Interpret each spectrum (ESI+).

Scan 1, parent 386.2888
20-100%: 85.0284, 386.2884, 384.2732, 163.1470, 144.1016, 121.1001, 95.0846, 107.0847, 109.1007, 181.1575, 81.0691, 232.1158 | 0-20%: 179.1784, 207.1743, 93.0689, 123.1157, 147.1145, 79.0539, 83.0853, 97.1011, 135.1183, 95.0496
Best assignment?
Tentatively the lipid CAR 14:1;O (C21H39NO5, [M+H]+). This scan alone may not settle the call. RT 5.3 min.
Peak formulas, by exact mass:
- 79.0539: C6H7+
- 81.0691: C6H9+
- 83.0853: C6H11+
- 85.0284: C4H5O2+
- 93.0689: C7H9+
- 95.0496: C6H7O+
- 95.0846: C7H11+
- 97.1011: C7H13+
- 107.0847: C8H11+
- 109.1007: C8H13+
- 121.1001: C9H13+
- 123.1157: C9H15+
- 135.1183: C10H15+
- 144.1016: C7H14NO2+
- 163.1470: C12H19+
- 179.1784: C13H23+
- 181.1575: C12H21O+
- 207.1743: C14H23O+
- 232.1158: C10H18NO5+
- 386.2884: C21H40NO5+ (precursor)

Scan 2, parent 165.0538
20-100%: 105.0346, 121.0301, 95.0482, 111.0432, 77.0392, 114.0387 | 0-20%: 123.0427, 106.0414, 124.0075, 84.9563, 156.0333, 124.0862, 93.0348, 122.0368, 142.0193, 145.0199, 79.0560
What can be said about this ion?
Composition C9H9O3+; not identified further. This scan alone may not settle the call. RT 5.3 min.
Peak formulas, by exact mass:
- 77.0392: C6H5+ loss of C3H4O3
- 79.0560: C6H7+ loss of C3H2O3
- 93.0348: C6H5O+ loss of C3H4O2
- 95.0482: C6H7O+ loss of C3H2O2
- 105.0346: C7H5O+ loss of C2H4O2
- 111.0432: C6H7O2+ loss of C3H2O
- 121.0301: C7H5O2+ loss of C2H4O
- 123.0427: C7H7O2+ loss of C2H2O

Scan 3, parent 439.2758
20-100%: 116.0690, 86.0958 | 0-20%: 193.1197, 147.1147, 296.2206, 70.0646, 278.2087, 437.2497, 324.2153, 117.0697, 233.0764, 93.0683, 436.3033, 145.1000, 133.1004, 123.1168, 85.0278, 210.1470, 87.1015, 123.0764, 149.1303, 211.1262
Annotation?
Ion formula probably C23H39N2O6+. RT 5.7 min.
Candidates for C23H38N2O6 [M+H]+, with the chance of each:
- CCC(C)C(NC(=O)CC1CCC(=O)C1CCCCCO)C(=O)N1CCCC1C(=O)O (in silico), p=0.17
- something else, p=0.83
Peak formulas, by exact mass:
- 70.0646: C4H8N+
- 86.0958: C5H12N+
- 93.0683: C7H9+
- 116.0690: C5H10NO2+
- 147.1147: C6H15N2O2+
- 193.1197: C7H17N2O4+
- 233.0764: C8H13N2O6+
- 296.2206: C17H30NO3+
- 324.2153: C18H30NO4+

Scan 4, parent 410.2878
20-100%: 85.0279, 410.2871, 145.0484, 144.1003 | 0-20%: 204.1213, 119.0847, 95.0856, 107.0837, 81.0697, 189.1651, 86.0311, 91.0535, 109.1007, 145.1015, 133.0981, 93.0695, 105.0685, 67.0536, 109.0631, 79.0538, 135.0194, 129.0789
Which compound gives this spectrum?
Tentatively the lipid CAR 16:3;O (C23H39NO5, [M+H]+). RT 5.5 min.
Peak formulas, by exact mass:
- 85.0279: C4H5O2+
- 95.0856: C7H11+
- 107.0837: C8H11+
- 119.0847: C9H11+
- 144.1003: C7H14NO2+
- 145.0484: C6H9O4+
- 204.1213: C9H18NO4+
- 410.2871: C23H40NO5+ (precursor)

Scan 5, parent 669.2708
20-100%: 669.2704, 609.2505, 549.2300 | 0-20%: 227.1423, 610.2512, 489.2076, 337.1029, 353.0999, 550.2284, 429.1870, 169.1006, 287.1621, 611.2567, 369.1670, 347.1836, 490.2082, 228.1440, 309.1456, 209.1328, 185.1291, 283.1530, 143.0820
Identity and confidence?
Ion formula probably C30H46NaO15+. This scan alone may not settle the call. RT 5.3 min.
Peak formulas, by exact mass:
- 209.1328: C16H17+
- 369.1670: C20H26NaO5+
- 429.1870: C22H30NaO7+
- 489.2076: C24H34NaO9+
- 609.2505: C28H42NaO13+ loss of C2H4O2
- 669.2704: C30H46NaO15+ (precursor)

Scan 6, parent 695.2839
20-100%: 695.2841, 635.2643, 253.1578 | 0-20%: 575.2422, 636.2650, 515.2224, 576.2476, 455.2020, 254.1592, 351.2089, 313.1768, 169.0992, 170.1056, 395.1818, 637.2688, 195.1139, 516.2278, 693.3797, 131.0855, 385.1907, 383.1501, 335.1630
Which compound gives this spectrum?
Ion formula probably C32H48NaO15+. RT 5.5 min.
Peak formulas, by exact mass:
- 131.0855: C10H11+
- 395.1818: C22H28NaO5+
- 455.2020: C24H32NaO7+
- 515.2224: C26H36NaO9+
- 635.2643: C30H44NaO13+ loss of C2H4O2
- 695.2841: C32H48NaO15+ (precursor)

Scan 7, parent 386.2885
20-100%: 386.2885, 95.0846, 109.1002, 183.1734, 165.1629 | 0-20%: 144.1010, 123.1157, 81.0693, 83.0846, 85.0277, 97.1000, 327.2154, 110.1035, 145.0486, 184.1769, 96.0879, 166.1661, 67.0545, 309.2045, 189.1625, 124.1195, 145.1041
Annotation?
C21H40NO5+; most likely C21H39NO5 as [M+H]+. No structure assigned. RT 5.4 min.
Peak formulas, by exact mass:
- 67.0545: C5H7+
- 81.0693: C6H9+
- 83.0846: C6H11+
- 85.0277: C4H5O2+
- 95.0846: C7H11+
- 97.1000: C7H13+
- 109.1002: C8H13+
- 123.1157: C9H15+
- 144.1010: C7H14NO2+
- 145.0486: C6H9O4+
- 165.1629: C12H21+
- 183.1734: C12H23O+
- 327.2154: C18H31O5+ loss of C3H9N
- 386.2885: C21H40NO5+ (precursor)

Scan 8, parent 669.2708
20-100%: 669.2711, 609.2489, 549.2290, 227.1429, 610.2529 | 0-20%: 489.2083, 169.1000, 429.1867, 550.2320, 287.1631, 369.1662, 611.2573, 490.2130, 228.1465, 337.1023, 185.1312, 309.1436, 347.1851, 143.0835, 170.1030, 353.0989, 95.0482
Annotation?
Ion formula probably C30H46NaO15+. This scan alone may not settle the call. RT 5.3 min.
Peak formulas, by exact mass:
- 309.1436: C18H22NaO3+
- 369.1662: C20H26NaO5+
- 429.1867: C22H30NaO7+
- 489.2083: C24H34NaO9+
- 609.2489: C28H42NaO13+ loss of C2H4O2
- 669.2711: C30H46NaO15+ (precursor)

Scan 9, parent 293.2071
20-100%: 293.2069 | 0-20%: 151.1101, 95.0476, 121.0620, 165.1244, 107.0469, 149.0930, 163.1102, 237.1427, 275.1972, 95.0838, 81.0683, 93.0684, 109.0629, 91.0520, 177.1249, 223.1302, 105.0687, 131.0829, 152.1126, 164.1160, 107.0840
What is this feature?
Ion formula probably C16H30NaO3+. This scan alone may not settle the call. RT 6.2 min.
Peak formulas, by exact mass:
- 107.0469: C5H8NaO+
- 109.0629: C5H10NaO+
- 121.0620: C6H10NaO+
- 149.0930: C8H14NaO+
- 163.1102: C9H16NaO+
- 165.1244: C9H18NaO+
- 177.1249: C10H18NaO+
- 223.1302: C11H20NaO3+ loss of C5H10
- 275.1972: C16H28NaO2+ loss of H2O
- 293.2069: C16H30NaO3+ (precursor)

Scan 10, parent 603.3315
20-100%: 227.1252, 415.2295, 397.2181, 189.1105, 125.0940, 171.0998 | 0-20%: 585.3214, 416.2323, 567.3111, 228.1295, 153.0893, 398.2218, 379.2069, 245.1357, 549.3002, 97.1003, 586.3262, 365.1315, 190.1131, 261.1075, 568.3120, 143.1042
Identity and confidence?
Ion formula probably C30H49O12+. The selected precursor is its M+2 isotope peak. RT 5.8 min.

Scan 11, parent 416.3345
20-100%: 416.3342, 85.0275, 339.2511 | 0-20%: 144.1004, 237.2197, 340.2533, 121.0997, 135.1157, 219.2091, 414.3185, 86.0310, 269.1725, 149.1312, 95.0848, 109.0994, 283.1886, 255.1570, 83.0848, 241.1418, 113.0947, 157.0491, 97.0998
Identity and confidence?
Likely the lipid CAR 16:0;O (C23H45NO5, [M+H]+). This scan alone may not settle the call. RT 5.6 min.
Peak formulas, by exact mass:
- 85.0275: C4H5O2+
- 121.0997: C9H13+
- 135.1157: C10H15+
- 144.1004: C7H14NO2+
- 219.2091: C16H27+
- 237.2197: C16H29O+
- 339.2511: C20H35O4+ loss of C3H11NO
- 416.3342: C23H46NO5+ (precursor)

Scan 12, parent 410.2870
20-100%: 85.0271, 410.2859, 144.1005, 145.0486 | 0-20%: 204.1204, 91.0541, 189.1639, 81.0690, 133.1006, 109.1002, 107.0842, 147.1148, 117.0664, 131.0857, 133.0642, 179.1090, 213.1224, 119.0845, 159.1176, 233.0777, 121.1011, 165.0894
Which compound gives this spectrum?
Tentatively the lipid CAR 16:3;O (C23H39NO5, [M+H]+). RT 5.5 min.
Peak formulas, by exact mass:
- 81.0690: C6H9+
- 85.0271: C4H5O2+
- 91.0541: C7H7+
- 107.0842: C8H11+
- 109.1002: C8H13+
- 119.0845: C9H11+
- 121.1011: C9H13+
- 131.0857: C10H11+
- 133.0642: C9H9O+
- 133.1006: C10H13+
- 144.1005: C7H14NO2+
- 145.0486: C6H9O4+
- 159.1176: C12H15+
- 165.0894: C10H13O2+
- 189.1639: C14H21+
- 410.2859: C23H40NO5+ (precursor)

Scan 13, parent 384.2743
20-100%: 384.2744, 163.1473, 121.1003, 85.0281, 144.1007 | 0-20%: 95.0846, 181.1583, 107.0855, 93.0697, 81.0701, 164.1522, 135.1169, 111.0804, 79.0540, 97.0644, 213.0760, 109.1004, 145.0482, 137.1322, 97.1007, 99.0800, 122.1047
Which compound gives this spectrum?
Composition C21H38NO5+; not identified further. This scan alone may not settle the call. RT 5.2 min.
Candidates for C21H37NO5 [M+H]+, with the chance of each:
- CCCCCC=CCC=CCC(O)CC(=O)OC(CCC(=O)[O-])[N+](C)(C)C (in silico), p=0.11
- something else, p=0.89
Peak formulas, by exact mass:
- 79.0540: C6H7+
- 81.0701: C6H9+
- 85.0281: C4H5O2+
- 93.0697: C7H9+
- 95.0846: C7H11+
- 97.0644: C6H9O+
- 97.1007: C7H13+
- 99.0800: C6H11O+
- 107.0855: C8H11+
- 109.1004: C8H13+
- 111.0804: C7H11O+
- 121.1003: C9H13+
- 135.1169: C10H15+
- 137.1322: C10H17+
- 144.1007: C7H14NO2+
- 145.0482: C6H9O4+
- 163.1473: C12H19+
- 181.1583: C12H21O+
- 213.0760: C10H13O5+
- 384.2744: C21H38NO5+ (precursor)

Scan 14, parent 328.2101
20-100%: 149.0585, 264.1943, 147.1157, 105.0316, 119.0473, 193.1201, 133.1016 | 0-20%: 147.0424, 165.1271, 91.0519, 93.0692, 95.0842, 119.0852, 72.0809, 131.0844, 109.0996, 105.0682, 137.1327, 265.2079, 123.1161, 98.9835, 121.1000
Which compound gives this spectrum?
Ion formula probably C17H30NO5+. This scan alone may not settle the call. RT 5.5 min.
Peak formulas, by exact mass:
- 72.0809: C4H10N+
- 93.0692: C7H9+
- 95.0842: C7H11+
- 105.0682: C8H9+
- 109.0996: C8H13+
- 119.0852: C9H11+
- 121.1000: C9H13+
- 123.1161: C9H15+
- 131.0844: C10H11+
- 133.1016: C10H13+
- 137.1327: C10H17+
- 147.0424: C9H7O2+
- 147.1157: C11H15+
- 149.0585: C9H9O2+
- 165.1271: C11H17O+
- 193.1201: C12H17O2+
- 264.1943: C16H26NO2+ loss of CH2O2 + H2O

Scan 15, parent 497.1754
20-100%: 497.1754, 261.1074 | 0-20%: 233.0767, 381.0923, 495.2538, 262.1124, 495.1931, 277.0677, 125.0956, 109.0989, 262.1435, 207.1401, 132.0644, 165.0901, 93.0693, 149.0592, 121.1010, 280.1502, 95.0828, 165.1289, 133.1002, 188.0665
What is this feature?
C25H30NaO9+; most likely C25H30O9 as [M+Na]+. No structure assigned. This scan alone may not settle the call. RT 5.6 min.
Peak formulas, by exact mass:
- 121.1010: C9H13+
- 165.1289: C11H17O+
- 207.1401: C13H19O2+
- 233.0767: C11H14NaO4+
- 261.1074: C13H18NaO4+
- 381.0923: C19H18NaO7+
- 497.1754: C25H30NaO9+ (precursor)

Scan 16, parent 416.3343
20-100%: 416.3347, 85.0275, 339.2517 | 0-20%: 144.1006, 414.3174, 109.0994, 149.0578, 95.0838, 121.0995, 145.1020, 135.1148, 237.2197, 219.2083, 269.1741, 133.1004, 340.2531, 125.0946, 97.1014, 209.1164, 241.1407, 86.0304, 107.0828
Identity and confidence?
Likely the lipid CAR 16:0;O (C23H45NO5, [M+H]+). RT 5.5 min.
Peak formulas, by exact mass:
- 85.0275: C4H5O2+
- 95.0838: C7H11+
- 97.1014: C7H13+
- 109.0994: C8H13+
- 121.0995: C9H13+
- 125.0946: C8H13O+
- 133.1004: C10H13+
- 144.1006: C7H14NO2+
- 209.1164: C12H17O3+
- 219.2083: C16H27+
- 237.2197: C16H29O+
- 339.2517: C20H35O4+ loss of C3H11NO
- 416.3347: C23H46NO5+ (precursor)

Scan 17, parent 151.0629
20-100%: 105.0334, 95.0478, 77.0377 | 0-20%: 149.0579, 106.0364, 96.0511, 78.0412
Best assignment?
Ion formula probably C6H7N4O+. This scan alone may not settle the call. RT 6.0 min.

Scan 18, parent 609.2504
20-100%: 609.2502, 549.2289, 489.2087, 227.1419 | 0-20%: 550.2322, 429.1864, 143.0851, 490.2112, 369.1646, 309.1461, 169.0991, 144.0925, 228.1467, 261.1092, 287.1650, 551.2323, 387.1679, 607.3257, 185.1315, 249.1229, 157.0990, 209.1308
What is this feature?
C28H42NaO13+; most likely C28H42O13 as [M+Na]+. No structure assigned. This scan alone may not settle the call. RT 5.3 min.
Peak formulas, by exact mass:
- 249.1229: C16H18NaO+
- 261.1092: C13H18NaO4+
- 369.1646: C20H26NaO5+
- 387.1679: C18H27O9+
- 429.1864: C22H30NaO7+
- 549.2289: C26H38NaO11+ loss of C2H4O2
- 609.2502: C28H42NaO13+ (precursor)

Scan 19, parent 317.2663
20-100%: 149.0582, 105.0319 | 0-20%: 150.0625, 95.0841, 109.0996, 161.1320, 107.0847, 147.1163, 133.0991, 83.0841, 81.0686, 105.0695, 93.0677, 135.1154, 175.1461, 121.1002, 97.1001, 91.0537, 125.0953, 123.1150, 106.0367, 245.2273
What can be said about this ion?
C18H37O4+; most likely C18H36O4 as [M+H]+. No structure assigned. Much of the strong signal is not assigned to this ion. RT 5.7 min.

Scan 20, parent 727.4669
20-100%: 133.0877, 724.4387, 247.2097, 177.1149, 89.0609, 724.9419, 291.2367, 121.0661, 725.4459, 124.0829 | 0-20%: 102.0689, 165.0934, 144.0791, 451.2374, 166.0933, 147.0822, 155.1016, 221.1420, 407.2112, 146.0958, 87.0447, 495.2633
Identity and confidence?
Ion formula probably C37H68NaO12+. Another ion of the same compound would help confirm this. RT 7.0 min.

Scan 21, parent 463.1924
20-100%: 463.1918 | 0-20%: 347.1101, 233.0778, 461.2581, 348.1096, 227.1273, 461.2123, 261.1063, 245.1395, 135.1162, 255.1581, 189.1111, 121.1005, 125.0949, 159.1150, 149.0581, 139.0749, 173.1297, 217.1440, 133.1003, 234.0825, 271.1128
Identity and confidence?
Ion formula probably C22H32NaO9+. This scan alone may not settle the call. RT 5.3 min.
Peak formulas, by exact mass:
- 189.1111: C9H17O4+
- 217.1440: C11H21O4+
- 233.0778: C11H14NaO4+
- 245.1395: C12H21O5+
- 271.1128: C11H20NaO6+
- 347.1101: C16H20NaO7+
- 463.1918: C22H32NaO9+ (precursor)

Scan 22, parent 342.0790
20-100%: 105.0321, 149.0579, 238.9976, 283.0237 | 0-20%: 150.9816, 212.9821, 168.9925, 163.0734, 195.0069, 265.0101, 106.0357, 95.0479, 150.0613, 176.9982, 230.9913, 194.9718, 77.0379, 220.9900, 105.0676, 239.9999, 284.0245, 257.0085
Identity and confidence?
Likely calcium adduct ion: CaC17H19N2OCl+. RT 6.0 min.

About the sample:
Sample origin: Homo sapiens
Acquired on: maXis
Preparation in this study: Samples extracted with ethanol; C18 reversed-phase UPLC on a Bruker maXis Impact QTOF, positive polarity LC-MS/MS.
Material: feces
Clinical group: healthy late preterm infant
Method: C18 RP-UPLC maXis Impact positive mode
Accession: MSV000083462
